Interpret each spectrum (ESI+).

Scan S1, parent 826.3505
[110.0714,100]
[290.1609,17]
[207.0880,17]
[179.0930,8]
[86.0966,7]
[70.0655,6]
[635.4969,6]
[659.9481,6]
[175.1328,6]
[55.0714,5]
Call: Fragments with one fitting formula: 110.0714 C5H8N3+, 86.0966 C5H12N+, 70.0655 C4H8N+. RT = 2.9 min

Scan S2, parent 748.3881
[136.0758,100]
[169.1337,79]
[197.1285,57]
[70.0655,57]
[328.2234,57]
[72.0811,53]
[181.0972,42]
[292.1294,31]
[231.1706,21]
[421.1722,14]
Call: [M+H]+ of C35H53N7O11; a weak lead is CC(C)CC(NC(=O)C(NC(=O)C1CCCN1C(=O)C(CCC(=O)O)NC(=O)C(CCC(N)=O)NC(=O)C(N)Cc1ccc(O)cc1)C(C)C)C(=O)O or something close to it. Likely class: Carboxylic acids and derivatives. RT = 3.0 min.
Candidates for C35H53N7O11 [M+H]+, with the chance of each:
54% CC(C)CC(NC(=O)C(NC(=O)C1CCCN1C(=O)C(CCC(=O)O)NC(=O)C(CCC(N)=O)NC(=O)C(N)Cc1ccc(O)cc1)C(C)C)C(=O)O
46% other
Peak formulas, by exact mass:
m/z 70.0655 C4H8N+
m/z 72.0811 C4H10N+
m/z 136.0758 C8H10NO+
m/z 169.1337 C9H17N2O+
m/z 181.0972 C9H13N2O2+
m/z 197.1285 C10H17N2O2+
m/z 231.1706 C11H23N2O3+
m/z 292.1294 C14H18N3O4+
m/z 328.2234 C16H30N3O4+

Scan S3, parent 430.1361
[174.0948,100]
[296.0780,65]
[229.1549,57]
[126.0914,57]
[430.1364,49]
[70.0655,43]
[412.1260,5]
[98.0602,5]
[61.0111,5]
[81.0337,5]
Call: Ion formula C19H20N5O7+; adduct and structure open. Likely class: Pteridines and derivatives. RT = 2.8 min.
Peak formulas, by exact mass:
m/z 70.0655 C4H8N+
m/z 81.0337 C5H5O+
m/z 98.0602 C5H8NO+
m/z 126.0914 C7H12NO+
m/z 296.0780 C14H10N5O3+ (C5H10O4 lost)
m/z 412.1260 C19H18N5O6+ (H2O lost)
m/z 430.1364 C19H20N5O7+ (precursor)

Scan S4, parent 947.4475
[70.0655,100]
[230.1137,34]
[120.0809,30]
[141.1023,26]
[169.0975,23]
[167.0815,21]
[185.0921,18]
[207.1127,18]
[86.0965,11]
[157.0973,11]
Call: Best ion formula, uncertain: C42H63N10O15+. RT = 2.9 min.
Peak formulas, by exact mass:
m/z 70.0655 C4H8N+
m/z 86.0965 C5H12N+
m/z 120.0809 C8H10N+
m/z 141.1023 C7H13N2O+
m/z 157.0973 C7H13N2O2+
m/z 167.0815 C8H11N2O2+
m/z 169.0975 C8H13N2O2+
m/z 185.0921 C8H13N2O3+
m/z 207.1127 C11H15N2O2+
m/z 230.1137 C9H16N3O4+

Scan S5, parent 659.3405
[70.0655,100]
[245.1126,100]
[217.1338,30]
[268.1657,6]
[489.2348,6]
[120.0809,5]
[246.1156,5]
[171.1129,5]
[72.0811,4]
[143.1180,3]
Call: [M+H]+ of C32H46N6O9; probably CC(NC(=O)C(N)C(C)C)C(=O)N1CCCC1C(=O)NC(Cc1ccccc1)C(=O)N1CCCC1C(=O)NC(CCC(=O)O)C(=O)O or a near isomer. Likely class: Carboxylic acids and derivatives. RT = 2.9 min.
Candidates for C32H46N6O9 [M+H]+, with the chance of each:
74% CC(NC(=O)C(N)C(C)C)C(=O)N1CCCC1C(=O)NC(Cc1ccccc1)C(=O)N1CCCC1C(=O)NC(CCC(=O)O)C(=O)O
26% other
Peak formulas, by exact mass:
m/z 70.0655 C4H8N+
m/z 72.0811 C4H10N+
m/z 120.0809 C8H10N+
m/z 171.1129 C8H15N2O2+
m/z 217.1338 C13H17N2O+
m/z 245.1126 C10H17N2O5+
m/z 268.1657 C13H22N3O3+
m/z 489.2348 C24H33N4O7+ (C8H14N2O2 lost)

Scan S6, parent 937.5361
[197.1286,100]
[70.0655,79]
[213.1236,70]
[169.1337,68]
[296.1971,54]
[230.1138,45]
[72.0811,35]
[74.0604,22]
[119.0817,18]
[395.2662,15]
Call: Best ion formula, uncertain: C43H73N10O13+. RT = 2.9 min.
Peak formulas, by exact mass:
m/z 70.0655 C4H8N+
m/z 72.0811 C4H10N+
m/z 74.0604 C3H8NO+
m/z 119.0817 C4H11N2O2+
m/z 169.1337 C9H17N2O+
m/z 197.1286 C10H17N2O2+
m/z 213.1236 C10H17N2O3+
m/z 230.1138 C9H16N3O4+
m/z 296.1971 C15H26N3O3+

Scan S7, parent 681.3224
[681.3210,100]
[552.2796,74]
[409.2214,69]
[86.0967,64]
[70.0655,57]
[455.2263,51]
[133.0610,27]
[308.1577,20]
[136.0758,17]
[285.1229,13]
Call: [M+Na]+ of C32H46N6O9; a weak lead is CC(NC(=O)C(N)C(C)C)C(=O)N1CCCC1C(=O)NC(Cc1ccccc1)C(=O)N1CCCC1C(=O)NC(CCC(=O)O)C(=O)O or something close to it. Likely class: Carboxylic acids and derivatives. This ion alone may not settle the call. RT = 2.9 min.
Peak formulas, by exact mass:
m/z 70.0655 C4H8N+
m/z 86.0967 C5H12N+
m/z 133.0610 C4H9N2O3+
m/z 136.0758 C8H10NO+
m/z 285.1229 C16H17N2O3+
m/z 552.2796 C27H39N5NaO6+ (C5H7NO3 lost)
m/z 681.3210 C32H46N6NaO9+ (precursor)

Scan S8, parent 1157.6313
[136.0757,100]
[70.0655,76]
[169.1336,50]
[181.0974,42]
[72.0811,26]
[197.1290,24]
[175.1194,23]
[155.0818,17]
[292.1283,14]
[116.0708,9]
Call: [M+H]+ of C53H84N14O15; a weak lead is CC(C)CC(NC(=O)C(NC(=O)C1CCCN1C(=O)C(CCC(=O)O)NC(=O)C(CCC(N)=O)NC(=O)C(N)Cc1ccc(O)cc1)C(C)C)C(=O)NCC(=O)N1CCCC1C(=O)NC(C(=O)NC(CCCN=C(N)N)C(=O)O)C(C)C or something close to it. RT = 2.8 min.
Peak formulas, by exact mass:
m/z 70.0655 C4H8N+
m/z 72.0811 C4H10N+
m/z 116.0708 C5H10NO2+
m/z 136.0757 C8H10NO+
m/z 155.0818 C7H11N2O2+
m/z 169.1336 C9H17N2O+
m/z 175.1194 C6H15N4O2+
m/z 181.0974 C9H13N2O2+
m/z 197.1290 C10H17N2O2+
m/z 292.1283 C12H16N6O3+•

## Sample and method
Source: Pseudomonas psychrophila
Mass spectrometer: Q Exactive
Study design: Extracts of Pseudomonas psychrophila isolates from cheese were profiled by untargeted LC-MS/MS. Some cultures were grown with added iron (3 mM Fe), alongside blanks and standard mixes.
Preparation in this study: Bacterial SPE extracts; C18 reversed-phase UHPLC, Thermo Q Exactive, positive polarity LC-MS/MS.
Sample metadata: dose: 3 mM; method: C18 RP, positive, Q Exactive; treatment: 3 mM iron added
Data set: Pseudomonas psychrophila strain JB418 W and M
